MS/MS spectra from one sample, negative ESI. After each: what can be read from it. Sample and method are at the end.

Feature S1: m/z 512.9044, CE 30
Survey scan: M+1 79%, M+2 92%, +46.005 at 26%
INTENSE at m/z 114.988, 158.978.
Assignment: Reads as inorganic or metal-containing ion. A better scan would help confirm this. RT = 0.5 min

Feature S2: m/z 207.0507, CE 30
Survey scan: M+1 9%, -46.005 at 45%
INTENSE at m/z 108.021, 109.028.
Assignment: Ion formula C7H11O7-; adduct and structure open. A better scan would help confirm this. RT = 0.6 min.
Fragment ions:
- 108.021 = C6H4O2-•
- 109.028 = C6H5O2-

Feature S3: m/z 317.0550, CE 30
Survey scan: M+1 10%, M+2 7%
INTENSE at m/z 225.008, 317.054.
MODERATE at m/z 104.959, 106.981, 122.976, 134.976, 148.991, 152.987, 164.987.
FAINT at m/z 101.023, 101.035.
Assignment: Likely formula C9H18O10S ([M-H]-, ion C9H17O10S-). RT = 0.6 min.
Possible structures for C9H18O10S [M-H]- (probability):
- O=S(=O)(O)CC1OC(OCC(O)CO)C(O)C(O)C1O (35%)
- O=S(=O)(O)CC1OC(OC(CO)CO)C(O)C(O)C1O (25%)
- something else (40%)
Fragment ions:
- 101.023 = C4H5O3-
- 106.981 = C2H3O3S-
- 122.976 = C2H3O4S-
- 134.976 = C3H3O4S-
- 148.991 = C4H5O4S-
- 152.987 = C3H5O5S-
- 164.987 = C4H5O5S-
- 225.008 = C6H9O7S-
- 317.054 = C9H17O10S- precursor

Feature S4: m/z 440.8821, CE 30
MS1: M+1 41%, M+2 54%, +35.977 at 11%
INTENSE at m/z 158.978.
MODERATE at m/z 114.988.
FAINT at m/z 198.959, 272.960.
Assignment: Reads as inorganic or metal-containing ion. A better scan would help confirm this. RT = 0.5 min

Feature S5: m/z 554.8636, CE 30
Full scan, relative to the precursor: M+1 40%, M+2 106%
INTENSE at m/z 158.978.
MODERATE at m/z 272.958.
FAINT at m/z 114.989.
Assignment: Reads as inorganic or metal-containing ion. RT = 0.5 min

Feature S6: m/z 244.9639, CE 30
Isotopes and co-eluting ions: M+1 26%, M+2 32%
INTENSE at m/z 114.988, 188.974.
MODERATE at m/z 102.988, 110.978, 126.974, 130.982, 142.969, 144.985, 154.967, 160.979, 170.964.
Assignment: Reads as inorganic or metal-containing ion. RT = 0.5 min

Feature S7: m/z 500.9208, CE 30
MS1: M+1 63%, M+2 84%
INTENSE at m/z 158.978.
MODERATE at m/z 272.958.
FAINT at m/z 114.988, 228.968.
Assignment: Reads as inorganic or metal-containing ion. RT = 0.5 min

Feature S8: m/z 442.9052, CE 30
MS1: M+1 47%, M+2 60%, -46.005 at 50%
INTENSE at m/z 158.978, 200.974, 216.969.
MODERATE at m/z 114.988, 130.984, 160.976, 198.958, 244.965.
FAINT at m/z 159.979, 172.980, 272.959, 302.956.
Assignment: Reads as inorganic or metal-containing ion. RT = 0.5 min

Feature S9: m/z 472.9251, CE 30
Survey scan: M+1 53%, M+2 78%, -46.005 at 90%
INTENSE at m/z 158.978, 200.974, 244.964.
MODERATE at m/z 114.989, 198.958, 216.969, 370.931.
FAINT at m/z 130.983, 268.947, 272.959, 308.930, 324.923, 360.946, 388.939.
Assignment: Reads as inorganic or metal-containing ion. RT = 0.5 min

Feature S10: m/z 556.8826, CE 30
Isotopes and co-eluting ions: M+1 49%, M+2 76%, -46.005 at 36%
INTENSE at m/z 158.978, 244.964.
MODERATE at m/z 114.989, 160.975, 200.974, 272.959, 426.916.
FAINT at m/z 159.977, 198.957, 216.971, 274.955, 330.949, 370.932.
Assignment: Reads as inorganic or metal-containing ion. RT = 0.5 min

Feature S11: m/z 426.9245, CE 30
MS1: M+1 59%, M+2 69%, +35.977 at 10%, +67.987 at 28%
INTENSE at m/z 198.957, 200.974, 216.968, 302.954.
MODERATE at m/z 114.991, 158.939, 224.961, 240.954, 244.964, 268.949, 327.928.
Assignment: Reads as inorganic or metal-containing ion. RT = 0.5 min

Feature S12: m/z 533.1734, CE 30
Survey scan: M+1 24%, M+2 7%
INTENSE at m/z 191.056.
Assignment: Ion formula probably C19H33O17-. A better scan would help confirm this. RT = 0.6 min.
Fragment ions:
- 191.056 = C7H11O6-

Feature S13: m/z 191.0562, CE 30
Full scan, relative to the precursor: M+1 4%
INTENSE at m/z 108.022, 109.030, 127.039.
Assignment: Ion formula C7H11O6-; adduct and structure open. RT = 0.6 min.
Possible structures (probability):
- Conduritol, OC1C=CC(O)C(O)C1O as [M+HCOO]- (30%)
- Quinic acid, O=C(O)C1(O)CC(O)C(O)C(O)C1 as [M-H]- (26%)
- 4-hydroxymethylcyclopent-4-ene-1,2,3-triol, OCC1=CC(O)C(O)C1O as [M+HCOO]- (5%)
- 7-oxabicyclo[4.1.0]heptane-2,3,5-triol, OC1CC(O)C2OC2C1O as [M+HCOO]- (3%)
- 3,4,5-trihydroxycyclohexan-1-one, O=C1CC(O)C(O)C(O)C1 as [M+HCOO]- (in silico) (3%)
- something else (33%)
Fragment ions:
- 108.022 = C6H4O2-•
- 109.030 = C6H5O2-
- 127.039 = C6H7O3-

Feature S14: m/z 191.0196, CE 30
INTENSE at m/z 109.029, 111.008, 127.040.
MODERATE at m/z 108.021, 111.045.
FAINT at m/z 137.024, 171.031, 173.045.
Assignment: Ion formula probably C6H7O7-. The spectrum may be mixed. RT = 0.6 min

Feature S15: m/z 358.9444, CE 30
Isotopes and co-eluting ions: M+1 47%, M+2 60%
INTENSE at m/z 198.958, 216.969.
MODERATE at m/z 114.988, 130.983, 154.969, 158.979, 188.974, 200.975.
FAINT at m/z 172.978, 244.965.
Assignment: Reads as inorganic or metal-containing ion. RT = 0.5 min

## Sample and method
Source: Ipomoea batatas
Acquired on: Shimadzu LCMS-9030
Method: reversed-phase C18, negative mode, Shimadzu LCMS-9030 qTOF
Extract: 80% methanol
Material: leaves
Strain: Blesbok
This injection: sample source: leaves Biological Replication; chromatography: Reversed phase; Shim pack Velox C18 (100 x 2.1 mm, 2.7 um)
Data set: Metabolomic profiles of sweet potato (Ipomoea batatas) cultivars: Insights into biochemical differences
